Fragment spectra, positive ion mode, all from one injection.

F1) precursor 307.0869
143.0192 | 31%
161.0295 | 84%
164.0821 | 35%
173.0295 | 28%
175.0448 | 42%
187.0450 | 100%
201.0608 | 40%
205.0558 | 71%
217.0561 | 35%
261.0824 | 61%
Losses from the precursor: CH2O2 to 261.0824, C5H8O4 to 175.0448, C6H10O4 to 161.0295. RT = 0.4 min

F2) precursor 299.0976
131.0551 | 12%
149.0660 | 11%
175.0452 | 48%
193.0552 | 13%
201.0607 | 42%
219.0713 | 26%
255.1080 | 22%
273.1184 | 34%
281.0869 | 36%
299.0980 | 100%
Losses from the precursor: H2O to 281.0869, CO2 to 255.1080. RT = 0.4 min

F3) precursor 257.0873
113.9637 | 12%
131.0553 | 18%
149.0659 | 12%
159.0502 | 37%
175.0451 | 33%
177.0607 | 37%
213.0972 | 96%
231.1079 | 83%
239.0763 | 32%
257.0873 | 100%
Losses from the precursor: H2O to 239.0763, CO2 to 213.0972. RT = 0.4 min

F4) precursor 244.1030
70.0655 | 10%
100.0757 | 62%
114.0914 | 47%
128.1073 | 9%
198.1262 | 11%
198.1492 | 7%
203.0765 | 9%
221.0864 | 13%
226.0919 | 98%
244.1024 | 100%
Losses from the precursor: H2O to 226.0919. Tentative formulas, best first: C7H18NO8+ 0.84. Top candidate: [M+H]+ of C7H17NO8. Assuming C7H18NO8+: assigned ions: 226.0919 C7H16NO7+, 114.0914 C6H12NO+, 100.0757 C5H10NO+, 70.0655 C4H8N+. RT = 0.5 min

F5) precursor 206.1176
81.0340 | 2% [C5H5O+]
108.0442 | 3% [C6H6NO+ (loss of C6H10O)]
134.0601 | 3% [C8H8NO+ (loss of C4H8O)]
148.0752 | 3% [C9H10NO+ (loss of C3H6O)]
160.0399 | 2%
162.0539 | 3%
178.0487 | 6%
188.0701 | 3%
188.1065 | 2% [C12H14NO+ (loss of H2O)]
206.1175 | 100% [C12H16NO2+ precursor]
Composition C12H16NO2+; not identified further. Estimated probability 0.96. RT = 0.6 min

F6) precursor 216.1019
70.0654 | 7% [C4H8N+]
96.0446 | 29% [C5H6NO+]
112.0753 | 4%
121.0648 | 100% [C8H9O+ (loss of C5H5NO)]
121.0880 | 4%
142.0498 | 4%
157.0260 | 9%
170.1543 | 10%
198.1128 | 5%
216.1017 | 46% [C13H14NO2+ precursor]
Ion C13H14NO2+, likely [M+H]+ of C13H13NO2; structure open. Estimated probability 0.78. RT = 0.7 min

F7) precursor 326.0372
87.0442 | 13% [C4H7O2+]
233.0370 | 33%
246.0441 | 16% [C10H8N5OS+ (loss of CH4O2S)]
260.0235 | 14% [C10H6N5O2S+ (loss of CH6OS)]
261.0320 | 25% [C10H7N5O2S+•]
279.0250 | 13% [C10H9N5OS2+•]
279.9965 | 9% [C9H6N5O2S2+ (loss of C2H6O)]
295.0190 | 14% [C10H9N5O2S2+•]
308.0271 | 58% [C11H10N5O2S2+ (loss of H2O)]
326.0375 | 100% [C11H12N5O3S2+ precursor]
[M+H]+ of C11H11N5O3S2, probably Urothion, CSc1c(C(O)CO)sc2nc3nc(N)[nH]c(=O)c3nc12. Estimated probability 0.75. RT = 1.1 min.
Chance of each structure for C11H11N5O3S2 [M+H]+: Urothion, CSc1c(C(O)CO)sc2nc3nc(N)[nH]c(=O)c3nc12 (75%); other (25%)

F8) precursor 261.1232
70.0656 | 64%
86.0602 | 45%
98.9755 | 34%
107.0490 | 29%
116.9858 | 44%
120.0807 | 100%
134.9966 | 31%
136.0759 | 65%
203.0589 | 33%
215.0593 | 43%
Tentative formulas, best first: C14H17N2O3+ 0.95. Assuming C14H17N2O3+: assigned ions: 136.0759 C8H10NO+, 120.0807 C8H10N+, 107.0490 C7H7O+, 86.0602 C4H8NO+, 70.0656 C4H8N+. RT = 1.2 min

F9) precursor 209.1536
71.0495 | 54% [C4H7O+]
99.0442 | 43% [C5H7O2+]
123.0807 | 94% [C8H11O+ (loss of C5H10O)]
133.1013 | 36% [C10H13+ (loss of C3H8O2)]
135.0803 | 39% [C9H11O+ (loss of C4H10O)]
149.0600 | 40%
149.0960 | 49% [C10H13O+ (loss of C3H8O)]
151.1118 | 100% [C10H15O+ (loss of C3H6O)]
203.9386 | 54%
209.1539 | 44% [C13H21O2+ precursor]
Ion C13H21O2+, likely [M+H]+ of C13H20O2; structure open. Estimated probability 0.84. RT = 1.4 min

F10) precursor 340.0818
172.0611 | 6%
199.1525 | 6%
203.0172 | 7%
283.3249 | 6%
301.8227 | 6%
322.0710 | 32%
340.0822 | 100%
Losses from the precursor: H2O to 322.0710. Tentative formulas, best first: C18H14NO6+ 0.86; C10H18N3O8S+ 0.14. Top candidate: [M+H]+ of C18H13NO6. RT = 1.7 min

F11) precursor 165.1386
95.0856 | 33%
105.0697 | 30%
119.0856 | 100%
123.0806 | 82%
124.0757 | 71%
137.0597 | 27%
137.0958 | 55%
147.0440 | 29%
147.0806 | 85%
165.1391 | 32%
Fragments with one fitting formula: 119.0856 C9H11+, 105.0697 C8H9+, 95.0856 C7H11+. RT = 1.8 min

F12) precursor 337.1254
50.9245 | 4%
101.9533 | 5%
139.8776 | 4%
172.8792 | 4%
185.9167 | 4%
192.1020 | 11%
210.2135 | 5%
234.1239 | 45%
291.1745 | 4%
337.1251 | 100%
Not annotated. RT = 2.0 min

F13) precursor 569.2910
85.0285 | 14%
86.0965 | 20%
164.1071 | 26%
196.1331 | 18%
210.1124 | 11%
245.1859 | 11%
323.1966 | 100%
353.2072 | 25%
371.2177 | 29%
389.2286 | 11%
Losses from the precursor: C6H12O6 to 389.2286, C12H20O10 to 245.1859. Fragments with one fitting formula: 164.1071 C10H14NO+, 86.0965 C5H12N+, 85.0285 C4H5O2+. RT = 2.0 min

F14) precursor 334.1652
81.0336 | 16% [C5H5O+]
95.0492 | 40% [C6H7O+]
107.0493 | 12% [C7H7O+]
121.0649 | 100% [C8H9O+]
123.0440 | 19% [C7H7O2+]
135.0440 | 9% [C8H7O2+]
138.0916 | 11% [C8H12NO+]
164.0705 | 9% [C9H10NO2+]
260.1301 | 10%
293.0139 | 79%
Tentative composition C18H24NO5+. Estimated probability 0.75. RT = 2.2 min

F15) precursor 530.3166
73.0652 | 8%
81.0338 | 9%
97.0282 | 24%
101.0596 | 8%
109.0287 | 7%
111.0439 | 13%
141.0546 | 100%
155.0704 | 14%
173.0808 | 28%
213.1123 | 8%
Fragments with one fitting formula: 173.0808 C8H13O4+, 155.0704 C8H11O3+, 141.0546 C7H9O3+, 111.0439 C6H7O2+, 109.0287 C6H5O2+, 101.0596 C5H9O2+, 97.0282 C5H5O2+, 81.0338 C5H5O+, 73.0652 C4H9O+. RT = 2.4 min

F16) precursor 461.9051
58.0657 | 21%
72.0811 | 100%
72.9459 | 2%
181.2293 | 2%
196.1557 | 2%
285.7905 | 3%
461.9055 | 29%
Fragments with one fitting formula: 72.0811 C4H10N+, 58.0657 C3H8N+. RT = 2.6 min

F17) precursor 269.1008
70.0654 | 1% [C4H8N+]
112.0871 | 1% [C5H10N3+]
205.1700 | 1%
209.0685 | 8% [C11H10N2NaO+ (loss of CH4N2O)]
209.1161 | 1%
226.0948 | 3% [C11H13N3NaO+ (loss of HNCO)]
251.1250 | 2%
251.1765 | 4%
252.0745 | 4% [C12H11N3NaO2+ (loss of NH3)]
269.1013 | 100% [C12H14N4NaO2+ precursor]
Tentative composition C12H14N4NaO2+. Estimated probability 0.75. RT = 2.7 min

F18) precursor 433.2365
60.0812 | 15% [C3H10N+]
85.0286 | 86% [C4H5O2+]
89.0597 | 18% [C4H9O2+]
130.0863 | 19% [C6H12NO2+]
133.0858 | 7% [C6H13O3+]
144.1024 | 16% [C7H14NO2+]
151.1121 | 12% [C10H15O+]
169.1226 | 9% [C10H17O2+]
253.1441 | 32% [C14H21O4+]
433.2383 | 100% [C20H37N2O6S+ precursor]
Ion C20H37N2O6S+, likely [M+H]+ of C20H36N2O6S; structure open. Estimated probability 0.90. RT = 2.8 min.
Chance of each structure for C20H36N2O6S [M+H]+: CCCCCC=CC(CC(=O)OC(CC(=O)[O-])C[N+](C)(C)C)SCC(N)C(=O)O (in silico) (14%); CCCCCC=CC(CC(=O)OC(CCC(=O)[O-])[N+](C)(C)C)SCC(N)C(=O)O (in silico) (3%); other (83%)

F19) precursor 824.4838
69.0339 | 13% [C4H5O+]
87.0440 | 32% [C4H7O2+]
89.0598 | 100% [C4H9O2+]
99.0441 | 22% [C5H7O2+]
111.0441 | 17% [C6H7O2+]
125.0598 | 8% [C7H9O2+]
131.0699 | 8% [C6H11O3+]
133.0858 | 51% [C6H13O3+]
155.0703 | 42% [C8H11O3+]
177.1118 | 13% [C8H17O4+]
Tentative composition C36H74NO19+. Estimated probability 0.59. RT = 3.0 min.
Chance of each structure for C36H70O19 [M+NH4]+: OCCOCCOCCOCCOCCOCCOCCOCCOC1COC2C(OCCOCCOCCOCCOCCOCCOCCO)COC12 (in silico) (9%); OCCOCCOCCOCCOCCOCCOCCOCCOCCOC1COC2C(OCCOCCOCCOCCOCCOCCO)COC12 (in silico) (3%); other (88%)

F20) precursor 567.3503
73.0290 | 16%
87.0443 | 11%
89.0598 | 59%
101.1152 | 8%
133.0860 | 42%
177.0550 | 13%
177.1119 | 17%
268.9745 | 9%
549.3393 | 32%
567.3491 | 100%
Losses from the precursor: H2O to 549.3393. Tentative formulas, best first: C29H52NaO9+ 0.70. Top candidate: [M+Na]+ of C29H52O9. Assuming C29H52NaO9+: fragments: 549.3393 C29H50NaO8+, 177.1119 C8H17O4+, 177.0550 C10H9O3+, 133.0860 C6H13O3+, 89.0598 C4H9O2+, 87.0443 C4H7O2+, 73.0290 C3H5O2+. RT = 3.5 min

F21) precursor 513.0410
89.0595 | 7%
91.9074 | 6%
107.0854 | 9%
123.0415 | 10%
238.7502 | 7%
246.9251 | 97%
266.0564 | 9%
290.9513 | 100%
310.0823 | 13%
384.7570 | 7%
Likely inorganic or metal-containing ion. Estimated probability 0.80. RT = 3.6 min

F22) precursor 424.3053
211.1485 | 7% [C16H19+]
227.1433 | 7% [C16H19O+]
229.1588 | 5% [C16H21O+]
253.1594 | 5%
271.1693 | 5%
283.2063 | 6%
317.2269 | 8%
335.2374 | 50% [C24H31O+ (loss of H11NO4)]
353.2477 | 100% [C24H33O2+ (loss of H9NO3)]
371.2584 | 83% [C24H35O3+ (loss of 2 H2O + NH3)]
[M+NH4]+ of C24H38O5; probably 3-Dehydrocholic acid, CC(CCC(=O)O)C1CCC2C3C(O)CC4CC(=O)CCC4(C)C3CC(O)C12C or a near isomer. Estimated probability 0.85. RT = 3.7 min.
Chance of each structure for C24H38O5 [M+NH4]+: 3-Dehydrocholic acid, CC(CCC(=O)O)C1CCC2C3C(O)CC4CC(=O)CCC4(C)C3CC(O)C12C (38%); other (62%)

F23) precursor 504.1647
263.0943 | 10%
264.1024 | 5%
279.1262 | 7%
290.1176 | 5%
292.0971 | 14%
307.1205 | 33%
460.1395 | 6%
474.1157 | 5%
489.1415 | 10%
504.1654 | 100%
Tentative formulas, best first: C28H26NO8+ 0.71. Top candidate: [M+H]+ of C28H25NO8. Assuming C28H26NO8+: fragments: 460.1395 C26H22NO7+, 292.0971 C18H14NO3+, 290.1176 C19H16NO2+, 264.1024 C17H14NO2+. RT = 3.8 min

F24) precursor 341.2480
81.0701 | 9% [C6H9+]
95.0856 | 8% [C7H11+]
107.0855 | 13% [C8H11+]
153.0914 | 11% [C9H13O2+]
159.1170 | 12% [C12H15+]
171.1167 | 13% [C13H15+]
213.1636 | 13% [C16H21+]
281.2253 | 15%
323.2378 | 13% [C23H31O+ (loss of H2O)]
341.2485 | 100% [C23H33O2+ precursor]
Ion C23H33O2+, likely [M+H-2H2O]+ of C23H36O4; structure open. Class: Steroids and steroid derivatives. Estimated probability 0.83. RT = 4.0 min.
Chance of each structure for C23H36O4 [M+H-2H2O]+: CC(CC(=O)O)C1CCC2C3C=CC4CC(O)CCC4(C)C3CC(O)C12C (8%); CC(CC(=O)O)C1C=CC2C3C(O)CC4CC(O)CCC4(C)C3CCC12C (in silico) (3%); other (89%)

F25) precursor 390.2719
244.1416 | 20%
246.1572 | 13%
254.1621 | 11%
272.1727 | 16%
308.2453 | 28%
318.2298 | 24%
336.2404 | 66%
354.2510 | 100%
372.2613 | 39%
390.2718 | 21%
Losses from the precursor: H2O to 372.2613, 2 H2O to 354.2510, 3 H2O to 336.2404. RT = 4.0 min

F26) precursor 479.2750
85.0286 | 12% [C4H5O2+]
123.0553 | 87% [C6H7N2O+]
235.0935 | 12% [C8H15N2O6+]
255.0976 | 57% [C11H15N2O5+]
286.2162 | 50% [C19H28NO+]
330.2065 | 62% [C20H28NO3+]
336.1241 | 13%
347.2335 | 34% [C20H31N2O3+]
418.2587 | 100% [C24H36NO5+ (loss of CH3NO2)]
462.2491 | 35% [C25H36NO7+ (loss of NH3)]
Tentative composition C25H39N2O7+. Estimated probability 0.88. RT = 4.1 min

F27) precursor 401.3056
83.0857 | 20% [C6H11+]
95.0855 | 17% [C7H11+]
119.0857 | 12% [C9H11+]
125.0963 | 14% [C8H13O+]
129.0912 | 12% [C7H13O2+]
145.1015 | 11% [C11H13+]
161.1331 | 13% [C12H17+]
365.2865 | 18%
383.2968 | 19%
401.3053 | 100% [C26H41O3+ precursor]
Tentative composition C26H41O3+. Estimated probability 0.84. RT = 4.1 min.
Chance of each structure for C26H40O3 [M+H]+: Inecalcitol, CC(CC#CC(C)(C)O)C1CCC2C(=CC=C3CC(O)CC(O)C3)CCCC21C (25%); other (75%)

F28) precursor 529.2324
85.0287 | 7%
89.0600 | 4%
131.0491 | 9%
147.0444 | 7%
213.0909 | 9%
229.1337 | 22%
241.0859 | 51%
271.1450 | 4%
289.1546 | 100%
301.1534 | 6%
Fragments with one fitting formula: 85.0287 C4H5O2+. Tentative formulas, best first: C23H37N4O8S+ 0.11. RT = 4.2 min

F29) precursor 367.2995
81.0701 | 44% [C6H9+]
85.0287 | 38%
95.0855 | 40% [C7H11+]
99.0441 | 66%
141.0547 | 38%
142.0475 | 68%
155.0702 | 100%
275.2003 | 53%
349.2890 | 61% [C26H37+ (loss of H2O)]
367.3000 | 96% [C26H39O+ precursor]
Tentative composition C26H39O+. May be an in-source fragment. Estimated probability 0.59. RT = 4.2 min

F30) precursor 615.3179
99.0442 | 11% [C5H7O2+]
125.0598 | 5% [C7H9O2+]
141.0546 | 6% [C7H9O3+]
146.0573 | 10% [C7H9NNaO+]
155.0703 | 19% [C8H11O3+]
190.0839 | 4% [C9H13NNaO2+]
202.0837 | 70% [C10H13NNaO2+]
313.1523 | 100% [C16H22N2NaO3+]
325.1522 | 39% [C17H22N2NaO3+]
615.3161 | 8% [C33H44N4NaO6+ precursor]
[M+Na]+ of C33H44N4O6, probably Urobilinogen, CCC1=C(C)C(Cc2[nH]c(Cc3[nH]c(CC4NC(=O)C(C)=C4CC)c(C)c3CCC(=O)O)c(CCC(=O)O)c2C)NC1=O. Estimated probability 0.72. RT = 4.3 min.
Chance of each structure for C33H44N4O6 [M+Na]+: Urobilinogen, CCC1=C(C)C(Cc2[nH]c(Cc3[nH]c(CC4NC(=O)C(C)=C4CC)c(C)c3CCC(=O)O)c(CCC(=O)O)c2C)NC1=O (72%); CCC1=C(C)C(Cc2[nH]c(Cc3[nH]c(CC4NC(=O)C(CC)=C4C)c(C)c3CCC(=O)O)c(CCC(=O)O)c2C)NC1=O (8%); other (20%)

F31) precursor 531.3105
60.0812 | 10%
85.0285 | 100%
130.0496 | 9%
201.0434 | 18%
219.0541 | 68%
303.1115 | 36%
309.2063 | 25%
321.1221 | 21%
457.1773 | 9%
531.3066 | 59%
Fragments with one fitting formula: 130.0496 C5H8NO3+, 85.0285 C4H5O2+, 60.0812 C3H10N+. RT = 4.4 min

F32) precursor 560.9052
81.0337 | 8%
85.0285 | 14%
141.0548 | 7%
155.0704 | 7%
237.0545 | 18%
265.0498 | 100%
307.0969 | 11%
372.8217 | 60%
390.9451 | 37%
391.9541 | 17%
Fragments with one fitting formula: 155.0704 C8H11O3+, 141.0548 C7H9O3+, 85.0285 C4H5O2+, 81.0337 C5H5O+. RT = 4.7 min

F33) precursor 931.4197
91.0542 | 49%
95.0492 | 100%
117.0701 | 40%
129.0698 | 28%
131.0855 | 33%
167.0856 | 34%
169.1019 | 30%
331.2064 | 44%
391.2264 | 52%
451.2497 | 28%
Fragments with one fitting formula: 131.0855 C10H11+, 129.0698 C10H9+, 117.0701 C9H9+, 95.0492 C6H7O+, 91.0542 C7H7+. RT = 4.8 min

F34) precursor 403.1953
81.0337 | 44% [C5H5O+]
95.0492 | 35% [C6H7O+]
97.0285 | 39% [C5H5O2+]
99.0441 | 74% [C5H7O2+]
111.0441 | 40% [C6H7O2+]
125.0598 | 35% [C7H9O2+]
141.0546 | 49% [C7H9O3+]
155.0703 | 54% [C8H11O3+]
173.0811 | 37% [C8H13O4+]
199.0965 | 100% [C10H15O4+]
Tentative composition C19H31O9+. The call may need more than this one scan. Estimated probability 0.52. RT = 5.0 min

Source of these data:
Source: Homo sapiens
Acquired on: Q Exactive
Clinical group: Staphylococcus aureus device infection
Time: day 20
Method: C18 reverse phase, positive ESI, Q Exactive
Material: feces swab
Extract: ethanol-water (9:1)
Treatment: bacteriophage therapy with antibiotics
Title: Bacteriophage
Keywords: Bacteriophage, Bacteria, Infection, Swabs, Human, metabolomics
MassIVE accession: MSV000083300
